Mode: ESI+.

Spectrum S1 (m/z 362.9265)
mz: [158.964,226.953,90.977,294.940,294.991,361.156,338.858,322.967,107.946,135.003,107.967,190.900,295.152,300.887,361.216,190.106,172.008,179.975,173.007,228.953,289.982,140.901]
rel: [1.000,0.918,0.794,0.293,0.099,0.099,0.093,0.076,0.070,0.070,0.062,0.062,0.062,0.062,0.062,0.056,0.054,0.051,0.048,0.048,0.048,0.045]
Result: Reads as inorganic or metal-containing ion. RT 14.1 min.

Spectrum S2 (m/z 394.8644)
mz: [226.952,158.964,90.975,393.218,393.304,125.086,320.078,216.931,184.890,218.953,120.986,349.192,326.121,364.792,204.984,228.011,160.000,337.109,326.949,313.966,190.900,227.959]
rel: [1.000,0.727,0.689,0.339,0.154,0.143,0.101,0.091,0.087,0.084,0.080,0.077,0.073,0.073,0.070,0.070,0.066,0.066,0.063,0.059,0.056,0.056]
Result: Reads as inorganic or metal-containing ion. RT 14.2 min.

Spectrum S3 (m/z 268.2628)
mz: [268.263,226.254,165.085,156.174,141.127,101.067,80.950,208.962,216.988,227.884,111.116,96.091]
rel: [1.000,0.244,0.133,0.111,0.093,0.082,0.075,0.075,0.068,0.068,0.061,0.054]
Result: Composition C17H34NO+; not identified further. A better scan would help confirm this. RT 14.1 min.

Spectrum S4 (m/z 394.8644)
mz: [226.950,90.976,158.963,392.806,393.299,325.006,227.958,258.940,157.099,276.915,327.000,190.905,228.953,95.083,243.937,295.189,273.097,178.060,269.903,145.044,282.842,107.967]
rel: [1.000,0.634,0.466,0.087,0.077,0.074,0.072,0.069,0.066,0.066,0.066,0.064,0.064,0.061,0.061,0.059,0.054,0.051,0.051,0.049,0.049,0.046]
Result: Reads as inorganic or metal-containing ion. RT 14.1 min.

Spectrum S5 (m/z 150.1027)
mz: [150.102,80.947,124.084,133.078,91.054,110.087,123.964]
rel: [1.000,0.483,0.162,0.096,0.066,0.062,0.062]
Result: Composition C8H12N3+; not identified further. A better scan would help confirm this. RT 14.1 min.

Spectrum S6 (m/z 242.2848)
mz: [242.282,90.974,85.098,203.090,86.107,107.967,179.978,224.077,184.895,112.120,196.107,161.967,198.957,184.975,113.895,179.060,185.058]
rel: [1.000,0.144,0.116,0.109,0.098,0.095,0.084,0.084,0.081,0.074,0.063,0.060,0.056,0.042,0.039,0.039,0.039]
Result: Tentative composition C16H36N+. A better scan would help confirm this. RT 14.1 min.

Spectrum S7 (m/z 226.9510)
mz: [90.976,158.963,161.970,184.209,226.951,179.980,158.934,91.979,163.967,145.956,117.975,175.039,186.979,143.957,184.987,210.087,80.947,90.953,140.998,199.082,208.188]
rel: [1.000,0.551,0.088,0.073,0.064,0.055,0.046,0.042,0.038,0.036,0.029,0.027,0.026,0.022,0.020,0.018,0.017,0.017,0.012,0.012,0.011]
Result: Reads as inorganic or metal-containing ion. A better scan would help confirm this. RT 14.2 min.

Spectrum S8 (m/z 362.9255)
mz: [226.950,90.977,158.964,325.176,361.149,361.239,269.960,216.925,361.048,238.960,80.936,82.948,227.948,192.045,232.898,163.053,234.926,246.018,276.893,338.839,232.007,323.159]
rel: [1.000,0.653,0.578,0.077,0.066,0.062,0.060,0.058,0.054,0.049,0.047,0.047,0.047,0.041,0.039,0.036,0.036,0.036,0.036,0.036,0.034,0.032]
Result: Reads as inorganic or metal-containing ion. RT 14.2 min.

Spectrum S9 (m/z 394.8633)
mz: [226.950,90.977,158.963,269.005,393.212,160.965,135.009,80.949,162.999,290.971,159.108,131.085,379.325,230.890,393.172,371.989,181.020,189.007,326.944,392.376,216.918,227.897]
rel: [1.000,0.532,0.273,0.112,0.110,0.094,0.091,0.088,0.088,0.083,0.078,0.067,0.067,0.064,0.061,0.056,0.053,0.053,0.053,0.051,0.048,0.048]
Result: Probably not a sample metabolite as such: salt cluster ion, C3H7O8Cl2Na5K+. A better scan would help confirm this. RT 14.0 min.

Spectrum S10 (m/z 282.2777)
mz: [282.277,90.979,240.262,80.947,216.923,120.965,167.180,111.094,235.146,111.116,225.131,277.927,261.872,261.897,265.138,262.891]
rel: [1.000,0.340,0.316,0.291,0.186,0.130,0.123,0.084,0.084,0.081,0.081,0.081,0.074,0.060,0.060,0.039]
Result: Tentative composition C18H36NO+. A better scan would help confirm this. RT 14.2 min.

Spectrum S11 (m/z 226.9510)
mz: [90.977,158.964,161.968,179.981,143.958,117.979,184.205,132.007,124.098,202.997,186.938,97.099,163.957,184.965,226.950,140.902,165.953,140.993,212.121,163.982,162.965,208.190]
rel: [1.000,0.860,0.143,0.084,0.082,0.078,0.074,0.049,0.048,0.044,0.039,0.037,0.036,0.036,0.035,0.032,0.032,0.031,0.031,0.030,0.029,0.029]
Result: Reads as inorganic or metal-containing ion. RT 14.1 min.

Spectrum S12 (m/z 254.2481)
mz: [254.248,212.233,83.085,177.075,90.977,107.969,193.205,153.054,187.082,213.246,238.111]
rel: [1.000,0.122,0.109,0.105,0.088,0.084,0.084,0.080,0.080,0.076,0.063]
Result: Tentative composition C16H32NO+. A better scan would help confirm this. RT 14.1 min.

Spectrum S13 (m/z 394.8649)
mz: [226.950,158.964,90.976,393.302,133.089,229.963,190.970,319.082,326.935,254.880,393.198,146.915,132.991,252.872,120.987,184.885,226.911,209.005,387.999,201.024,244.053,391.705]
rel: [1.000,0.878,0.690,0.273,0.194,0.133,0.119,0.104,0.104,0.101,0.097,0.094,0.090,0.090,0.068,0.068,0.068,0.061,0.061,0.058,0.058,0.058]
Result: Reads as inorganic or metal-containing ion. RT 14.1 min.

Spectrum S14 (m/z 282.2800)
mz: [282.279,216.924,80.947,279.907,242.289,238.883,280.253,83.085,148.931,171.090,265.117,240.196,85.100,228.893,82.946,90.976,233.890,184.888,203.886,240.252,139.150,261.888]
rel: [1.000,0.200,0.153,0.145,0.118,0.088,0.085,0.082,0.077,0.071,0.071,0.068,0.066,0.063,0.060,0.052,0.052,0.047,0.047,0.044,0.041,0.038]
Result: Tentative composition C18H36NO+. A better scan would help confirm this. RT 14.1 min.

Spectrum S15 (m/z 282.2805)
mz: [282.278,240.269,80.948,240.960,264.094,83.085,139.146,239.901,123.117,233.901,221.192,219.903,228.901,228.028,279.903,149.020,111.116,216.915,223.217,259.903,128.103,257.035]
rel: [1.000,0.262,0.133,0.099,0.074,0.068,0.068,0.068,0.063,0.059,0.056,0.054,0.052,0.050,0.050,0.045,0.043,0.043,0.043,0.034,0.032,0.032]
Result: Composition C18H36NO+; not identified further. A better scan would help confirm this. RT 14.2 min.

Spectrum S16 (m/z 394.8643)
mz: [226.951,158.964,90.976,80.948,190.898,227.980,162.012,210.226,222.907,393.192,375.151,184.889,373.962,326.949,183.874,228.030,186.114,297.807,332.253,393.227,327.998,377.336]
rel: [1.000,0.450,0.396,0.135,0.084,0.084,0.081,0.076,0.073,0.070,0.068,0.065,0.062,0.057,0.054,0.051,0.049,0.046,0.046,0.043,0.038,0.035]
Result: Reads as inorganic or metal-containing ion. RT 14.1 min.

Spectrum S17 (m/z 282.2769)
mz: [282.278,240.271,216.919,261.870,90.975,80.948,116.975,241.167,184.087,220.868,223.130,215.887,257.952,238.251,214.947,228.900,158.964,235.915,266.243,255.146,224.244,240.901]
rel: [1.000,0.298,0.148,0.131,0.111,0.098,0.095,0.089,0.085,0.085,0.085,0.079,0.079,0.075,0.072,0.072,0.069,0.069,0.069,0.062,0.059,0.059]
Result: Tentative composition C18H36NO+. A better scan would help confirm this. RT 14.2 min.

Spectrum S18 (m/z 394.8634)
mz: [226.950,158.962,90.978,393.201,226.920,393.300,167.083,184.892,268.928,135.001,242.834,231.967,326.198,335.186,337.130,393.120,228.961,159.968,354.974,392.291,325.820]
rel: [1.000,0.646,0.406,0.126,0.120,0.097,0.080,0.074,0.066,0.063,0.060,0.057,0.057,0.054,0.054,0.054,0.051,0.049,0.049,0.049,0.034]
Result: Reads as inorganic or metal-containing ion. RT 14.0 min.

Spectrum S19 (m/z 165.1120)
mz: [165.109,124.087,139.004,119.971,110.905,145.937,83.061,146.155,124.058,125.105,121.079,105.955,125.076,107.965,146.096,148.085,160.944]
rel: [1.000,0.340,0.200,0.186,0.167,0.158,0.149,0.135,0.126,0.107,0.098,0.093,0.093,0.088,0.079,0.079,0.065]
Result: Mass differences fit NH3 to 148.085. Fragments with one fitting formula: 83.061 C4H7N2+. RT 14.2 min.

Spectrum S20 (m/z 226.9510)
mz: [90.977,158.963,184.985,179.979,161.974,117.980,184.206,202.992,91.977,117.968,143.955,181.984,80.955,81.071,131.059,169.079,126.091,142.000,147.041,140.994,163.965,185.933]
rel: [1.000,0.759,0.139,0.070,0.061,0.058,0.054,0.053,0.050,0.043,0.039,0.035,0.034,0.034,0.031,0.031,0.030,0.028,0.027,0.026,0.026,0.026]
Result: Reads as inorganic or metal-containing ion. RT 14.1 min.

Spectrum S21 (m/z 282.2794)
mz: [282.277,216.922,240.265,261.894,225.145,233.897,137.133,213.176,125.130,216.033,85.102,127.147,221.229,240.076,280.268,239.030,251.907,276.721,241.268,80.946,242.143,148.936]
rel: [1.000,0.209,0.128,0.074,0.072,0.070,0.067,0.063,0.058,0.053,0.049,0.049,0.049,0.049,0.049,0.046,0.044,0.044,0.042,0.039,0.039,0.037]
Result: Tentative composition C18H36NO+. RT 14.1 min.

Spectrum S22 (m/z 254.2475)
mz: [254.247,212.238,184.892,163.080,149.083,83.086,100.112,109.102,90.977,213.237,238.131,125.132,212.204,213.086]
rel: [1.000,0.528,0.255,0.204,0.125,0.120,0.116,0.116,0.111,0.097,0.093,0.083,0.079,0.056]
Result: Likely formula C16H31NO ([M+H]+, ion C16H32NO+). RT 14.1 min.

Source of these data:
Organism or sample type: Citrus sinensis
Instrument: maXis 4G
Study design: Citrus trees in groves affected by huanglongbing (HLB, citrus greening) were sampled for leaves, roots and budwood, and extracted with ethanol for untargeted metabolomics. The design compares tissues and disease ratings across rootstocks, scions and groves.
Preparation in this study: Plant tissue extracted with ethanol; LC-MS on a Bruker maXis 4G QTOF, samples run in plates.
Strain: Parson Brown
Material: Budwood
Health: Sick
Hlb disease rating: 3
Genotype: rootstock: Sour Orange
Dataset: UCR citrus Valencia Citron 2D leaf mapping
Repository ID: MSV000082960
